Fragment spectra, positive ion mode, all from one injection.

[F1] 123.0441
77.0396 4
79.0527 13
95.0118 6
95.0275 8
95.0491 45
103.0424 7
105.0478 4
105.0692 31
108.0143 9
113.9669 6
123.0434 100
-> Composition C7H7O2+; not identified further. This scan alone may not settle the call. Observed at 97 s.

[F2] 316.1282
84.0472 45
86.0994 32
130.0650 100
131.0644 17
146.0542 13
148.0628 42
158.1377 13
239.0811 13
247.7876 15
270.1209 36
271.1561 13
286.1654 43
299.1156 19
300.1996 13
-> Ion formula probably C16H18N3O4+. Some main peaks are unassigned, so the spectrum may be mixed. Observed at 116 s.

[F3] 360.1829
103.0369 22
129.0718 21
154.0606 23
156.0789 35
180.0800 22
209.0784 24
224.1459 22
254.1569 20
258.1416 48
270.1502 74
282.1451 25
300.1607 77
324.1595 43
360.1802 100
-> Ion formula probably C20H26NO5+. This scan alone may not settle the call. Observed at 190 s.

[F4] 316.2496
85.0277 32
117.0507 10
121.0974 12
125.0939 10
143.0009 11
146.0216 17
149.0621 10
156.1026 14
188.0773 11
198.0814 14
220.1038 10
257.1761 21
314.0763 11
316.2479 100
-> Ion formula probably C17H34NO4+. Observed at 192 s.

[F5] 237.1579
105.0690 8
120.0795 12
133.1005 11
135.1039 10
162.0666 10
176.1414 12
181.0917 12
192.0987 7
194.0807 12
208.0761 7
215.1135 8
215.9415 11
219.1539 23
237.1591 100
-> Ion formula probably C13H21N2O2+. This scan alone may not settle the call. Observed at 193 s.

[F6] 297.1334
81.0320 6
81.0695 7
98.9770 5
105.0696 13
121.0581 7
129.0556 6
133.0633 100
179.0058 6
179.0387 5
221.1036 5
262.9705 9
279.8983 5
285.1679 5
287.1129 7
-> Likely formula C15H20O6 ([M+H]+, ion C15H21O6+). This scan alone may not settle the call. Observed at 223 s.
Assigned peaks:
  133.0633 C9H9O+
  105.0696 C8H9+
  81.0695 C6H9+
  81.0320 C5H5O+

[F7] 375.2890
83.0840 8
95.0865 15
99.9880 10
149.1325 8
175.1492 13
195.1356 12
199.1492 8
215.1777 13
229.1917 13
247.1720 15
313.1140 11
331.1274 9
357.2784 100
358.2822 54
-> Composition C24H39O3+; not identified further. This scan alone may not settle the call. Observed at 247 s.
Assigned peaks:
  357.2784 C24H37O2+ (H2O lost)
  215.1777 C16H23+
  149.1325 C11H17+
  95.0865 C7H11+

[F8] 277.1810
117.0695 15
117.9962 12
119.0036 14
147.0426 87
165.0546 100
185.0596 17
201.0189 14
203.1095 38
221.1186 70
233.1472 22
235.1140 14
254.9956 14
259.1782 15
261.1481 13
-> Composition C17H25O3+; not identified further. This scan alone may not settle the call. Observed at 262 s.

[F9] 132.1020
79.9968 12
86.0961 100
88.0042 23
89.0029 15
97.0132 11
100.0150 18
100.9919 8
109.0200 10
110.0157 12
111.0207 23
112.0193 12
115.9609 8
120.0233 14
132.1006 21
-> [M+H]+ of C6H13NO2; a weak lead is Leucine, CC(C)CC(N)C(=O)O or something close to it. Some main peaks are unassigned, so the spectrum may be mixed. Observed at 539 s.

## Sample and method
Study organism: Homo sapiens
MS platform: maXis
Setting: anaerobic
Method: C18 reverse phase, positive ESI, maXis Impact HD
Extract: SPE, 100% methanol elution
Medium: reinforced clostridial medium
Material: culture supernatant
Strain: Enterococcus faecium 503
Study: HMP cultures full set
